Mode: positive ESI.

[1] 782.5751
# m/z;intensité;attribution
86.095;9;C5H12N+
124.084;10;
125.003;10;
146.985;6;C4H4O4P+
161.137;6;
184.075;100;C12H10NO+
185.078;12;
264.267;4;C18H34N+
291.216;4;C15H31O5+
480.275;5;C22H43NO8P+
503.496;5;
520.503;4;
682.565;6;
782.585;36;
Annotation?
Probably PC 36:4, C44H80NO8P, as [M+H]+. Confidence 0.74. Observed at 11.7 min.

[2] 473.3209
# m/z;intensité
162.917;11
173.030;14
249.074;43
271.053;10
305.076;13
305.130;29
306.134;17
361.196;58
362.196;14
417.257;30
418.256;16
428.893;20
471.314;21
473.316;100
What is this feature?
Composition C29H46O3P+; not identified further. This scan alone may not settle the call. Observed at 11.7 min.

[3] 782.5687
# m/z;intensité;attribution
86.095;6;C5H12N+
125.003;5;
146.982;5;
184.075;100;
185.077;7;
257.127;5;C13H22O3P+
337.258;5;
339.293;6;
502.496;5;C34H64NO+
521.520;5;
578.525;4;
599.497;5;
780.546;7;
782.568;58;C44H81NO8P+ precursor
Best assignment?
Best ion formula, uncertain: C44H81NO8P+. Likely class: Glycerophospholipids. Confidence 0.65. Observed at 11.8 min.

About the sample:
MS platform: maXis
Run details: method: reverse phase C18, ESI positive, maXis Impact HD; run type: blank
Dataset: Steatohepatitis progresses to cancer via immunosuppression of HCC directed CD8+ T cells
